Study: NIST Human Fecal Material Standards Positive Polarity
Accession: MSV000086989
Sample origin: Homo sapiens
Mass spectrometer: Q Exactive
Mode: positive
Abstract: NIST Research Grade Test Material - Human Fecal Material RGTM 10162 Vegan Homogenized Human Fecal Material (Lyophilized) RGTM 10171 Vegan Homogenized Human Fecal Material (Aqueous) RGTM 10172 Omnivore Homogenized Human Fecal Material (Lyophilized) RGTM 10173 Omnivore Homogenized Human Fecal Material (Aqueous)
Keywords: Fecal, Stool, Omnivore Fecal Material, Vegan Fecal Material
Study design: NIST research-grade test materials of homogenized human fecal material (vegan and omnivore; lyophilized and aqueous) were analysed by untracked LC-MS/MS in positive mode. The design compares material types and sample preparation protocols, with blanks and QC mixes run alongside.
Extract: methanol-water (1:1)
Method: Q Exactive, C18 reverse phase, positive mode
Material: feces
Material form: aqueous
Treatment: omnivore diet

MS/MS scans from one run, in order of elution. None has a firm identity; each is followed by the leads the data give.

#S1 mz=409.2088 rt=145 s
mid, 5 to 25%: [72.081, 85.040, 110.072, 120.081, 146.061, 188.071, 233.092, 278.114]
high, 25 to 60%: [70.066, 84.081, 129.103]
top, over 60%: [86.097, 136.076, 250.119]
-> Ion C19H29N4O6+, likely [M+H]+ of C19H28N4O6; structure open. Class: Polypeptides.
Fragment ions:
m/z 70.066 C4H8N+
m/z 72.081 C4H10N+
m/z 84.081 C5H10N+
m/z 85.040 C3H5N2O+
m/z 86.097 C5H12N+
m/z 110.072 C5H8N3+
m/z 120.081 C8H10N+
m/z 129.103 C6H13N2O+
m/z 136.076 C8H10NO+
m/z 146.061 C9H8NO+
m/z 188.071 C11H10NO2+
m/z 233.092 C12H13N2O3+
m/z 250.119 C12H16N3O3+
m/z 278.114 C13H16N3O4+
Structure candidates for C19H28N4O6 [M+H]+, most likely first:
Asn-Tyr-Ile, CCC(C)C(NC(=O)C(Cc1ccc(O)cc1)NC(=O)C(N)CC(N)=O)C(=O)O 0.10
Asn-Tyr-Leu, CC(C)CC(NC(=O)C(Cc1ccc(O)cc1)NC(=O)C(N)CC(N)=O)C(=O)O 0.07
other 0.83

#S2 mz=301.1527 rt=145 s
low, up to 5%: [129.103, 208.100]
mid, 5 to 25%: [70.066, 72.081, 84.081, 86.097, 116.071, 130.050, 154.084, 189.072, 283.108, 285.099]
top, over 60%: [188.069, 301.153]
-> [M+Na]+ of C15H22N2O3; a weak lead is H-Leu-Phe-OH, CC(C)CC(N)C(=O)NC(Cc1ccccc1)C(=O)O or something close to it.
Fragment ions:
m/z 70.066 C4H8N+
m/z 72.081 C4H10N+
m/z 84.081 C5H10N+
m/z 86.097 C5H12N+
m/z 116.071 C5H10NO2+
m/z 129.103 C6H13N2O+
m/z 130.050 C5H8NO3+
m/z 154.084 C6H13NNaO2+
m/z 188.069 C9H11NNaO2+
m/z 301.153 C15H22N2NaO3+ precursor

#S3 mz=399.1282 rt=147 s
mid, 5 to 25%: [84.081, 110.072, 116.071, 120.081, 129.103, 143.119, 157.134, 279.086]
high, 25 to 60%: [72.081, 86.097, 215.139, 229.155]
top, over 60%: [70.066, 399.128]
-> [M+Na]+ of C17H20N4O6, probably Riboflavin, Cc1cc2nc3c(=O)[nH]c(=O)nc-3n(CC(O)C(O)C(O)CO)c2cc1C. This ion alone may not settle the call.
Fragment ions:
m/z 70.066 C4H8N+
m/z 72.081 C4H10N+
m/z 84.081 C5H10N+
m/z 86.097 C5H12N+
m/z 110.072 C5H8N3+
m/z 116.071 C5H10NO2+
m/z 120.081 C8H10N+
m/z 129.103 C6H13N2O+
m/z 143.119 C7H15N2O+
m/z 399.128 C17H20N4NaO6+ precursor

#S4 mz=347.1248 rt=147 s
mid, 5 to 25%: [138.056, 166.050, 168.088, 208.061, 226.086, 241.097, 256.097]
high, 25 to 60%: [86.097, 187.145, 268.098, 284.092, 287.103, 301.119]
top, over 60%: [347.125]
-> Candidate ion formulas, none certain: C17H19N2O6+ (95% of fragment height). The first would be C17H18N2O6 as [M+H]+. Assuming C17H19N2O6+: fragment formulas: 301.119 C16H17N2O4+, 287.103 C15H15N2O4+, 284.092 C16H14NO4+, 268.098 C16H14NO3+, 256.097 C15H14NO3+, 241.097 C14H13N2O2+, 226.086 C14H12NO2+, 208.061 C10H10NO4+, 166.050 C8H8NO3+, 138.056 C7H8NO2+, 86.097 C5H12N+. Neutral losses: CH2O2 to 301.119, C2H4O2 to 287.103.

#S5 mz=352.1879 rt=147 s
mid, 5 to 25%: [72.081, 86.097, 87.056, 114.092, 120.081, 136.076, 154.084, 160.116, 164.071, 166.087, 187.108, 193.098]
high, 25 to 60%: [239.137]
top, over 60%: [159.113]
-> [M+H]+ of C17H25N3O5; a weak lead is Ser-Val-Phe, CC(C)C(NC(=O)C(N)CO)C(=O)NC(Cc1ccccc1)C(=O)O or something close to it. Class: Polypeptides.
Fragment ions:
m/z 72.081 C4H10N+
m/z 86.097 C5H12N+
m/z 87.056 C3H7N2O+
m/z 114.092 C6H12NO+
m/z 120.081 C8H10N+
m/z 136.076 C8H10NO+
m/z 159.113 C7H15N2O2+
m/z 164.071 C9H10NO2+
m/z 166.087 C9H12NO2+
m/z 187.108 C8H15N2O3+
m/z 193.098 C10H13N2O2+
Structure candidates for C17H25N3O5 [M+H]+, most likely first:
Ser-Val-Phe, CC(C)C(NC(=O)C(N)CO)C(=O)NC(Cc1ccccc1)C(=O)O 0.41
other 0.59

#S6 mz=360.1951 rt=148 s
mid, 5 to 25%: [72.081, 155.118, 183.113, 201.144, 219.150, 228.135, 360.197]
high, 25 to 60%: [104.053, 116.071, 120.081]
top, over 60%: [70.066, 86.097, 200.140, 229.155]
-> [M+H]+ of C16H29N3O4S; a weak lead is Met-Pro-Ile, CCC(C)C(NC(=O)C1CCCN1C(=O)C(N)CCSC)C(=O)O or something close to it.
Fragment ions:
m/z 70.066 C4H8N+
m/z 72.081 C4H10N+
m/z 86.097 C5H12N+
m/z 104.053 C4H10NS+
m/z 116.071 C5H10NO2+
m/z 120.081 C8H10N+
m/z 155.118 C8H15N2O+
m/z 183.113 C9H15N2O2+
m/z 200.140 C9H18N3O2+
m/z 219.150 C13H19N2O+
m/z 228.135 C10H18N3O3+
m/z 229.155 C11H21N2O3+
m/z 360.197 C16H30N3O4S+ precursor
Structure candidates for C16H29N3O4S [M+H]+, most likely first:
Met-Pro-Ile, CCC(C)C(NC(=O)C1CCCN1C(=O)C(N)CCSC)C(=O)O 0.23
other 0.77

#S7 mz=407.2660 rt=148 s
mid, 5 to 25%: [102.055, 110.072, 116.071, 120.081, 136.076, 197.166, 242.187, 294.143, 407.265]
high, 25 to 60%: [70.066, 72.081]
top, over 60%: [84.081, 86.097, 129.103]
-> Ion C21H35N4O4+, likely [M+H]+ of C21H34N4O4; structure open. Class: Polypeptides.
Fragment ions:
m/z 70.066 C4H8N+
m/z 72.081 C4H10N+
m/z 84.081 C5H10N+
m/z 86.097 C5H12N+
m/z 102.055 C4H8NO2+
m/z 110.072 C5H8N3+
m/z 116.071 C5H10NO2+
m/z 120.081 C8H10N+
m/z 129.103 C6H13N2O+
m/z 136.076 C8H10NO+
m/z 197.166 C11H21N2O+
m/z 242.187 C12H24N3O2+
m/z 407.265 C21H35N4O4+ precursor
Structure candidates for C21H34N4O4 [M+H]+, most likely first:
Lys-Leu-Phe, CC(C)CC(NC(=O)C(N)CCCCN)C(=O)NC(Cc1ccccc1)C(=O)O 0.17
Lys-Ile-Phe, CCC(C)C(NC(=O)C(N)CCCCN)C(=O)NC(Cc1ccccc1)C(=O)O 0.12
Leu-Lys-Phe, CC(C)CC(N)C(=O)NC(CCCCN)C(=O)NC(Cc1ccccc1)C(=O)O 0.05
other 0.66

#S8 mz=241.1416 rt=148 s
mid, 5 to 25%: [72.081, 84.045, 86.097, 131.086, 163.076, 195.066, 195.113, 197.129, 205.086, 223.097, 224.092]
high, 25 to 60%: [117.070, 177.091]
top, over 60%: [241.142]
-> Fragments with one fitting formula: 86.097 C5H12N+, 72.081 C4H10N+. Commonly read as 86.097 (leucine or isoleucine immonium), though other structures fit.
